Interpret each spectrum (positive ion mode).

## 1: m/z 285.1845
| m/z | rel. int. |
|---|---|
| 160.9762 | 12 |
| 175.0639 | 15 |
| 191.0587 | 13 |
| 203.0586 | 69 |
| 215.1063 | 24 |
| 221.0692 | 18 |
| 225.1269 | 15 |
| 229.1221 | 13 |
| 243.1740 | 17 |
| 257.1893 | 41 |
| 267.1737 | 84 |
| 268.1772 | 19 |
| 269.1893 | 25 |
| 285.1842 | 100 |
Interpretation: No annotation. It comes off at 35.8 min.

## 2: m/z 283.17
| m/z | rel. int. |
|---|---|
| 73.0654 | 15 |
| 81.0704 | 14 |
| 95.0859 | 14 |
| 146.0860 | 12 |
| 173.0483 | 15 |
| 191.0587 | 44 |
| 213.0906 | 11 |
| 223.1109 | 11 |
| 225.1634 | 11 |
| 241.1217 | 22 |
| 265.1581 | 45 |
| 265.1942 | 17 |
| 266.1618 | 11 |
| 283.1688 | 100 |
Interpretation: By mass alone: 95.0859 C7H11+. It comes off at 35.8 min.

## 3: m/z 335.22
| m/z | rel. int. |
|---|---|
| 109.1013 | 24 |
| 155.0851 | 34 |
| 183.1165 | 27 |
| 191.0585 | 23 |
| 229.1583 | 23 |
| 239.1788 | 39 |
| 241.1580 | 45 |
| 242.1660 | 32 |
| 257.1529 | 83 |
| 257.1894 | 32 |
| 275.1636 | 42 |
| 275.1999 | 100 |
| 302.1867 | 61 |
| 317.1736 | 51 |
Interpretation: By mass alone: 109.1013 C8H13+. It comes off at 35.8 min.

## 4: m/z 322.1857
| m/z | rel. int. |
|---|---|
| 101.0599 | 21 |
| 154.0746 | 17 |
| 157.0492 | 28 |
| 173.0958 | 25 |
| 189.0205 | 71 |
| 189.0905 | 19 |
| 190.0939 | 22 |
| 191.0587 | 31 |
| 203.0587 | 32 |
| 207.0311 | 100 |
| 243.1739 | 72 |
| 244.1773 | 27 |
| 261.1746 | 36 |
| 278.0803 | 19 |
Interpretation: By mass alone: 101.0599 C5H9O2+. It comes off at 35.8 min.

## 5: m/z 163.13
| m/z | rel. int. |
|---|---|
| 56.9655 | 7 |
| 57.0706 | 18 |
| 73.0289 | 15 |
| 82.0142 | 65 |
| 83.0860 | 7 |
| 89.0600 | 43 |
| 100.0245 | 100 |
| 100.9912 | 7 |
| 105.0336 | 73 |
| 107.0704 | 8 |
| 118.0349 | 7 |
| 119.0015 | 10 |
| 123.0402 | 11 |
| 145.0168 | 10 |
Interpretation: By mass alone: 89.0600 C4H9O2+. It comes off at 35.9 min.

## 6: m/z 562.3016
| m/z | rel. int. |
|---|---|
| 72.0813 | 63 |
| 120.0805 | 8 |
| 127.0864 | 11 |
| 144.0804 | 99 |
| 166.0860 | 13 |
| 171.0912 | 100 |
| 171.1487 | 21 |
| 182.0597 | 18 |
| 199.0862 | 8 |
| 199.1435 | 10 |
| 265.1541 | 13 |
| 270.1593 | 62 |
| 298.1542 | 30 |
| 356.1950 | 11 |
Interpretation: By mass alone: 171.1487 C9H19N2O+, 171.0912 C11H11N2+, 144.0804 C10H10N+, 127.0864 C6H11N2O+, 120.0805 C8H10N+. It comes off at 35.9 min.

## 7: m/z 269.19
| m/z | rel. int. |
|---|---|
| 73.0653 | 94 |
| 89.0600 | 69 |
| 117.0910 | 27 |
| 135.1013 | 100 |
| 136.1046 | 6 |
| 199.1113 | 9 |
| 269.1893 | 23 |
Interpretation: The ion at 135.1013 would be the monomer if this is a proton-bound dimer. By mass alone: 135.1013 C6H15O3+. It comes off at 35.9 min.

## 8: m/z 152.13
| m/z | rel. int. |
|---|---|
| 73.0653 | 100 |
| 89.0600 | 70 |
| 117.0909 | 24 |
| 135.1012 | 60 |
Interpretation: No confident match or formula. It comes off at 35.9 min.

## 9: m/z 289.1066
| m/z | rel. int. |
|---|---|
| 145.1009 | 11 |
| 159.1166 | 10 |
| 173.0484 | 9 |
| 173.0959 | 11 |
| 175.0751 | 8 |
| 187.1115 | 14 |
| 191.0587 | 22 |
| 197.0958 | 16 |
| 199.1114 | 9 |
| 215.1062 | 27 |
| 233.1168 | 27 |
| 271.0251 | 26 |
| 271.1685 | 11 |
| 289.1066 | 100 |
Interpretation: By mass alone: 159.1166 C12H15+, 145.1009 C11H13+. It comes off at 35.9 min.

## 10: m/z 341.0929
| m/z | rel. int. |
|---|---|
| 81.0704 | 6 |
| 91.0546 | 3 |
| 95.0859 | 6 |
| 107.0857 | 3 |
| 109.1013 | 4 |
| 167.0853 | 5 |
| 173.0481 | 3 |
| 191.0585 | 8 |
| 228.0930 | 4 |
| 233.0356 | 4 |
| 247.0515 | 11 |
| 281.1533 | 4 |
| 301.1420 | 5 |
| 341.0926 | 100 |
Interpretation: By mass alone: 109.1013 C8H13+, 107.0857 C8H11+, 95.0859 C7H11+. It comes off at 36.0 min.

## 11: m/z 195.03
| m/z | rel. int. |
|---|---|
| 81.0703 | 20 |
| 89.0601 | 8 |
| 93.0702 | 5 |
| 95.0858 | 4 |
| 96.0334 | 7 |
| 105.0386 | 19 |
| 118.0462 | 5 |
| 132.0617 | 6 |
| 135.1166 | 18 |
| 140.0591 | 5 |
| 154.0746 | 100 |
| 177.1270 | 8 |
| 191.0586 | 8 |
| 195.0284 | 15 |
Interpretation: No annotation. It comes off at 36.0 min.

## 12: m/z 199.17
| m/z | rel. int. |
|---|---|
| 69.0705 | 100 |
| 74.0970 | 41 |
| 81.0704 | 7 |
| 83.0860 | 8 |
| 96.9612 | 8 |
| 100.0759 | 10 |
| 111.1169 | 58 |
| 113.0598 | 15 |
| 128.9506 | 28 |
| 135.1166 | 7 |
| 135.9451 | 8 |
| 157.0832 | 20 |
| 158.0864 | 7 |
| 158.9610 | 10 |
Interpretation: By mass alone: 113.0598 C6H9O2+, 111.1169 C8H15+. It comes off at 36.0 min.

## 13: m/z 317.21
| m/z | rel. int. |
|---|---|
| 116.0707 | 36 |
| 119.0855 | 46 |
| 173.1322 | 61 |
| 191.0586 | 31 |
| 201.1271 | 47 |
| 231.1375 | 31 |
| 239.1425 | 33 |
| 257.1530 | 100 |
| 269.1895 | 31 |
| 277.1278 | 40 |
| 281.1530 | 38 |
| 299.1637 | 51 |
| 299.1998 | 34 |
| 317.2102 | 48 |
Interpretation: By mass alone: 173.1322 C13H17+, 119.0855 C9H11+, 116.0707 C5H10NO2+. It comes off at 36.0 min.

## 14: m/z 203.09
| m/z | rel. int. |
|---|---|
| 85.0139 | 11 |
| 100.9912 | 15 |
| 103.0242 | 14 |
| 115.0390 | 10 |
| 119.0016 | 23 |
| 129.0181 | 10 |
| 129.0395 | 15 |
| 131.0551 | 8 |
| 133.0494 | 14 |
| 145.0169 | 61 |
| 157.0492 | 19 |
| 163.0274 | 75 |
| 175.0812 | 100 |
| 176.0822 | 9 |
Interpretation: By mass alone: 157.0492 C7H9O4+, 133.0494 C5H9O4+, 129.0181 C5H5O4+, 115.0390 C5H7O3+. It comes off at 36.1 min.

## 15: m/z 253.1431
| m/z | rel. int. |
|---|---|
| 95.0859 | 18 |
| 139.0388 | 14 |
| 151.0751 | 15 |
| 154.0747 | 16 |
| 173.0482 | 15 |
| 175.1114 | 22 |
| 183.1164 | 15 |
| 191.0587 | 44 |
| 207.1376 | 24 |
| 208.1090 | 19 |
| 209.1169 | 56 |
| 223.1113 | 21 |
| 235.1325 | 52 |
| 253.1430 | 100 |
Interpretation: By mass alone: 151.0751 C9H11O2+, 139.0388 C7H7O3+, 95.0859 C7H11+. It comes off at 36.2 min.

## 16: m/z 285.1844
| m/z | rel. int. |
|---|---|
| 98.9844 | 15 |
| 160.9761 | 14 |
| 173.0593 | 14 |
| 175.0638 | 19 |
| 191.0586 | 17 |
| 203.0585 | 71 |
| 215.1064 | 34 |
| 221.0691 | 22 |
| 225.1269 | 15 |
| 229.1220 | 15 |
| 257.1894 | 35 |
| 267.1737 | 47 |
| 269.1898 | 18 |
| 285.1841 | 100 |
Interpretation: Unassigned. It comes off at 36.2 min.

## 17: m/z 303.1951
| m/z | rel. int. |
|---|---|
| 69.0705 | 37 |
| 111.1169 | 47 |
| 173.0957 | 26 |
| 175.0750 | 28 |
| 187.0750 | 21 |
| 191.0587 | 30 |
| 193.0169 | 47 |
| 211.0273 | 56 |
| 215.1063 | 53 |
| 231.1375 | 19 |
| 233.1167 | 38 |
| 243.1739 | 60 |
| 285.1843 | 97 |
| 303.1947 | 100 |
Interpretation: By mass alone: 111.1169 C8H15+. It comes off at 36.2 min.

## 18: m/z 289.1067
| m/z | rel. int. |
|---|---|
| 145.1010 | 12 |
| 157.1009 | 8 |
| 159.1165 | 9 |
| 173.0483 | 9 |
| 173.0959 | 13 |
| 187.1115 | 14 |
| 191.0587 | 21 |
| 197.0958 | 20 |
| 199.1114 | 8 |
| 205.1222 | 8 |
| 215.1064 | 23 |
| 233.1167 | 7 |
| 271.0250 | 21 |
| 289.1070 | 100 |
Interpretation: By mass alone: 159.1165 C12H15+, 157.1009 C12H13+, 145.1010 C11H13+. It comes off at 36.3 min.

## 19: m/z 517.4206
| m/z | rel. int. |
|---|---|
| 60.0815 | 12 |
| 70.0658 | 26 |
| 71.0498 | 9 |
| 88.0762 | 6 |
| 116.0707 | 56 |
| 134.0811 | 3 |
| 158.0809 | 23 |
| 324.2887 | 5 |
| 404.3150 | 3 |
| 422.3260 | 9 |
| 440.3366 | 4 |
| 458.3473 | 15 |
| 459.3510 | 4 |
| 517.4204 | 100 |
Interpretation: By mass alone: 158.0809 C7H12NO3+, 134.0811 C5H12NO3+, 116.0707 C5H10NO2+. It comes off at 36.3 min.

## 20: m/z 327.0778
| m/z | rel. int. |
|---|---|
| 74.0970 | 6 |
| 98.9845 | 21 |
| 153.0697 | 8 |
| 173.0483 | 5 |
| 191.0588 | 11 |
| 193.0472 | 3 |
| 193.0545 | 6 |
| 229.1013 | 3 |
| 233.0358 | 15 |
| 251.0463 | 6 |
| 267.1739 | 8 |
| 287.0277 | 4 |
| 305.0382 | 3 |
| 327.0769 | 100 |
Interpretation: Unassigned. It comes off at 36.3 min.

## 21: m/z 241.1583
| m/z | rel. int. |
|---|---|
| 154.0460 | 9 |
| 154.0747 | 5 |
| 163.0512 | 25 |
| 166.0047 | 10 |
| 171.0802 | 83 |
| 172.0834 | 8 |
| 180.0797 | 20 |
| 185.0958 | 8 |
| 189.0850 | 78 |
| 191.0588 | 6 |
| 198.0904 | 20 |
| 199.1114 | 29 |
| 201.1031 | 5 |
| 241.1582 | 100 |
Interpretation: Unassigned. It comes off at 36.4 min.

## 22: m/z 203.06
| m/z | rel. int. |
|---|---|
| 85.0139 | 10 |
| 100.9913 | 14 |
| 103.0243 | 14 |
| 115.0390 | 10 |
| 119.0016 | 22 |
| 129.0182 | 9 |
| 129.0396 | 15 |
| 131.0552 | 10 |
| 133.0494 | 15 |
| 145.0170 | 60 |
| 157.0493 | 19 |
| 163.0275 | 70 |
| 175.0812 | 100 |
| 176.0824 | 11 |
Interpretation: Not annotated. It comes off at 36.4 min.

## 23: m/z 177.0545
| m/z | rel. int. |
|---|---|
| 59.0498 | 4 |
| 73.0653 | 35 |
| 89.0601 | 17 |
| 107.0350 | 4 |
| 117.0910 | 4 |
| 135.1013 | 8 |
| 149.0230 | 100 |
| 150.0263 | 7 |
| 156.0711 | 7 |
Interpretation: By mass alone: 89.0601 C4H9O2+. It comes off at 36.4 min.

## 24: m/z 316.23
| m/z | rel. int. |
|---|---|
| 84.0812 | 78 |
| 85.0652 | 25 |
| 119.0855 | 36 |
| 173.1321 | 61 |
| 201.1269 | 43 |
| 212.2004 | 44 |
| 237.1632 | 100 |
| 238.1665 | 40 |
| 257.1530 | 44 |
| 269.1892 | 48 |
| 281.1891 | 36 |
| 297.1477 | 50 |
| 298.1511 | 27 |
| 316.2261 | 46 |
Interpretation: Unknown. It comes off at 36.4 min.

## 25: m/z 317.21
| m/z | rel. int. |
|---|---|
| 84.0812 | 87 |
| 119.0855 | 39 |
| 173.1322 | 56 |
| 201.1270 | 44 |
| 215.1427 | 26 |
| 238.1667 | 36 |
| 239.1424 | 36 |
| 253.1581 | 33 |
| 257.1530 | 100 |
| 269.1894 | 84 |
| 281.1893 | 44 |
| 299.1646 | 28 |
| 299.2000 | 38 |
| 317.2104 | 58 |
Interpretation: By mass alone: 173.1322 C13H17+, 119.0855 C9H11+. It comes off at 36.4 min.

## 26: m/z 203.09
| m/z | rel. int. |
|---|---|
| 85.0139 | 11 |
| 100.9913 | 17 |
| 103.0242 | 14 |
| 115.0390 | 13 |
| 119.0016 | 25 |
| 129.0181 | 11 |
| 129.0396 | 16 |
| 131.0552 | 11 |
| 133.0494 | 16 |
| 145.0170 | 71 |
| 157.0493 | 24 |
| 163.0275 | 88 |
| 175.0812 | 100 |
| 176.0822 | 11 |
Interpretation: By mass alone: 157.0493 C7H9O4+, 133.0494 C5H9O4+, 129.0181 C5H5O4+, 115.0390 C5H7O3+. It comes off at 36.4 min.

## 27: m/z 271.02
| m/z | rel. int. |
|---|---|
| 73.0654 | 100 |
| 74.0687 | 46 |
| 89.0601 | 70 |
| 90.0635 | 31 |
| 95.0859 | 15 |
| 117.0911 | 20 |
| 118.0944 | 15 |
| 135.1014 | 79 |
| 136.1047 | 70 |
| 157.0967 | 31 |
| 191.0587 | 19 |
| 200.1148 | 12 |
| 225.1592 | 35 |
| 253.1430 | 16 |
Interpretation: Unassigned. It comes off at 36.4 min.

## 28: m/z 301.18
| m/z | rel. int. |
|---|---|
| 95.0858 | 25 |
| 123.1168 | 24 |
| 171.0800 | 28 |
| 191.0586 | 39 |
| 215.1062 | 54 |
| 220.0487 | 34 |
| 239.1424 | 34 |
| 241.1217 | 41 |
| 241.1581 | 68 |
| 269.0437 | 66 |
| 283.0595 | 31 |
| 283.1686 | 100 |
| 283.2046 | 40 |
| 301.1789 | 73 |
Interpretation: Likely calcium adduct ion: CaC11H30N2O3Na+. Confidence 0.56. It comes off at 36.4 min.

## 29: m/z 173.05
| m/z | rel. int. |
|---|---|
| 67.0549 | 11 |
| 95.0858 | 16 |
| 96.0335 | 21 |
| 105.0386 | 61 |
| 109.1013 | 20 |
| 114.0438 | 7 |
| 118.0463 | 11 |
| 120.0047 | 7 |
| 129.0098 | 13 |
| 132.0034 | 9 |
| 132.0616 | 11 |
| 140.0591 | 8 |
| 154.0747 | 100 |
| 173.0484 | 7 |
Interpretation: By mass alone: 95.0858 C7H11+. It comes off at 36.5 min.

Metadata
Source: Aspergillus wentii
MS platform: Q Exactive
Study: FAC-MS A terreus
Tags: FAC-MS
